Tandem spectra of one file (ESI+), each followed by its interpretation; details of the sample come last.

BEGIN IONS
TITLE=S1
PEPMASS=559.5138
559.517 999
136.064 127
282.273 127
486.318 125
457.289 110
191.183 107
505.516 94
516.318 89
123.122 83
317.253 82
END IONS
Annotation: Best ion formula, uncertain: C34H68N2NaO2+. This ion alone may not settle the call. RT = 625 s

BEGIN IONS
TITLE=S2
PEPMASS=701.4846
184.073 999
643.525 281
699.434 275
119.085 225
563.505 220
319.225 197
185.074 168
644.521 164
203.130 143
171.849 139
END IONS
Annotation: Low-mass fragments fit 119.085 C9H11+. Formula: undetermined. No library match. RT = 635 s

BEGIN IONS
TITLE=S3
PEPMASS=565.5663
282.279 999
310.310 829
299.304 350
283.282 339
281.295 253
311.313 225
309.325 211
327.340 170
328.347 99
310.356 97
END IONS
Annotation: Likely N-[2-(hexadecanoylamino)ethyl]octadecanamide, CCCCCCCCCCCCCCCCCC(=O)NCCNC(=O)CCCCCCCCCCCCCCC or a close isomer (C36H72N2O2, [M+H]+). Confidence 0.71. RT = 643 s.
Structure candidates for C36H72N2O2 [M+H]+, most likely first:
- N-[2-(hexadecanoylamino)ethyl]octadecanamide, CCCCCCCCCCCCCCCCCC(=O)NCCNC(=O)CCCCCCCCCCCCCCC 71%
- not listed 29%
Peaks:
- 310.310 C20H40NO+
- 309.325 C20H41N2+
- 299.304 C18H39N2O+
- 282.279 C18H36NO+
- 281.295 C18H37N2+

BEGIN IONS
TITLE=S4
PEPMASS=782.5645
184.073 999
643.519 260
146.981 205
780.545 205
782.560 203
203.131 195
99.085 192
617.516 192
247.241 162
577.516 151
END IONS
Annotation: Best ion formula, uncertain: C42H82NNaO8P+. This scan alone may not settle the call. Confidence 0.79. RT = 644 s.
Peaks:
- 782.560 C42H82NNaO8P+ (precursor)
- 146.981 C2H5NaO4P+

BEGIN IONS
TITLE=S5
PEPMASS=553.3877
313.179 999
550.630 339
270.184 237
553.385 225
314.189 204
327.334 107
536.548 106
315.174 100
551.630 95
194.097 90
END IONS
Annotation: [M+Na]+ of C33H54O5; a weak lead is vitamin e succinate, Cc1c(C)c2c(c(C)c1OC(=O)CCC(=O)O)CCC(C)(CCCC(C)CCCC(C)CCCC(C)C)O2 or something close to it. Confidence 0.57. RT = 652 s.
Structure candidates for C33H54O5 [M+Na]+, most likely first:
- vitamin e succinate, Cc1c(C)c2c(c(C)c1OC(=O)CCC(=O)O)CCC(C)(CCCC(C)CCCC(C)CCCC(C)C)O2 57%
- not listed 43%

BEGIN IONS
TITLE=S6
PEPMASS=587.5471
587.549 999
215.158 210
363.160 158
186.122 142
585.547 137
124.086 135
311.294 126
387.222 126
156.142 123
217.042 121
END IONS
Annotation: Best ion formula, uncertain: C36H72N2NaO2+. This ion alone may not settle the call. Some main peaks are unassigned, so the spectrum may be mixed. RT = 654 s

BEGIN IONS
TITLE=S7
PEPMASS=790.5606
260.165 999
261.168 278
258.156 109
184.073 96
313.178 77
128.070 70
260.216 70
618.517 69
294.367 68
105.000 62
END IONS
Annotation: Best ion formula, uncertain: C42H81NO10P+. Confidence 0.84. RT = 656 s.
Peaks:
- 260.165 C16H22NO2+
- 184.073 C5H15NO4P+
- 128.070 C6H10NO2+

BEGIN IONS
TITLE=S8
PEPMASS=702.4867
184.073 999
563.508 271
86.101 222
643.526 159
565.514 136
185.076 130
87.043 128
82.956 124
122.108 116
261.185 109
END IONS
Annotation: Low-mass fragments fit 87.043 C4H7O2+. Formula: undetermined. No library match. RT = 659 s

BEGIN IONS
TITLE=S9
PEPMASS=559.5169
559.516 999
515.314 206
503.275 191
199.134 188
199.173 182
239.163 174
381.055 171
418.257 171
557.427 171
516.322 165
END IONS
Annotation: Composition C34H68N2NaO2+; not identified further. This ion alone may not settle the call. Some main peaks are unassigned, so the spectrum may be mixed. RT = 661 s

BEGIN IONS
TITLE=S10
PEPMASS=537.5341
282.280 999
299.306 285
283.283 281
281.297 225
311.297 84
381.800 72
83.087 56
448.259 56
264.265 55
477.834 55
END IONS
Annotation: [M+H]+ of C34H68N2O2; a weak lead is N-[2-(hexadecanoylamino)ethyl]hexadecanamide, CCCCCCCCCCCCCCCC(=O)NCCNC(=O)CCCCCCCCCCCCCCC or something close to it. Confidence 0.61. RT = 662 s.
Structure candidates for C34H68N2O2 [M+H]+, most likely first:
- N-[2-(hexadecanoylamino)ethyl]hexadecanamide, CCCCCCCCCCCCCCCC(=O)NCCNC(=O)CCCCCCCCCCCCCCC 61%
- not listed 39%
Peaks:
- 311.297 C20H39O2+
- 299.306 C18H39N2O+
- 282.280 C18H36NO+
- 281.297 C18H37N2+
- 83.087 C6H11+

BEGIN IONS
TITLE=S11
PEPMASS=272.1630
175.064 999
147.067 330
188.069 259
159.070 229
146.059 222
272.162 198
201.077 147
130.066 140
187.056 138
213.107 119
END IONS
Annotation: Formula candidates: C17H22NO2+ (score 0.42, explains 44%). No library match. RT = 664 s

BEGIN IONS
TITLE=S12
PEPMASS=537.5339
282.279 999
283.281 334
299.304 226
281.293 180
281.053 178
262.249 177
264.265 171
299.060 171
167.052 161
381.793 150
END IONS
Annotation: Formula: undetermined. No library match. RT = 685 s

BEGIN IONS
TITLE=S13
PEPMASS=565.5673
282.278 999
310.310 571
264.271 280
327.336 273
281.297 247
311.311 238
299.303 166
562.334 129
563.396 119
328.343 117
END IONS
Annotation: Best ion formula, uncertain: C36H73N2O2+. Confidence 0.58. RT = 690 s.
Structure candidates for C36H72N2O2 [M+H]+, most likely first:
- N-[2-(hexadecanoylamino)ethyl]octadecanamide, CCCCCCCCCCCCCCCCCC(=O)NCCNC(=O)CCCCCCCCCCCCCCC 29%
- N-[4-(hexadecanoylamino)butyl]hexadecanamide, CCCCCCCCCCCCCCCC(=O)NCCCCNC(=O)CCCCCCCCCCCCCCC 6%
- not listed 65%
Peaks:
- 327.336 C20H43N2O+
- 310.310 C20H40NO+
- 299.303 C18H39N2O+
- 282.278 C18H36NO+
- 281.297 C18H37N2+
- 264.271 C18H34N+

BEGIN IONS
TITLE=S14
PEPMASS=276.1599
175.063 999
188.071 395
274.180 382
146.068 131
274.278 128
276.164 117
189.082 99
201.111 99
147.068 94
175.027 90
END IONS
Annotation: C16H22NO3+; most likely C16H21NO3 as [M+H]+. No structure assigned. Confidence 0.86. RT = 691 s.
Peaks:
- 188.071 C11H10NO2+ (C5H12O lost)

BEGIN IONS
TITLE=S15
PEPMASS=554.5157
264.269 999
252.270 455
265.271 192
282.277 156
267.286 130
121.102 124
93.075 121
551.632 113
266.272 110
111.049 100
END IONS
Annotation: Likely the lipid Cer 34:1;O3 (C34H67NO4, [M+H]+). Confidence 0.75. RT = 707 s.
Peaks:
- 264.269 C18H34N+
- 252.270 C17H34N+
- 121.102 C9H13+

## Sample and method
Organism listed for the study: Homo sapiens
Instrument: maXis
Preparation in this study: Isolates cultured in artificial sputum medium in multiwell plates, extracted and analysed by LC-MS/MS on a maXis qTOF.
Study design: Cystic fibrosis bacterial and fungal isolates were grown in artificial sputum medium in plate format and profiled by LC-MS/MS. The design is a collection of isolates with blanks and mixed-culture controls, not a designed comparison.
Material: culture
Medium: artificial sputum medium
Data set: CF Strains ASM Media
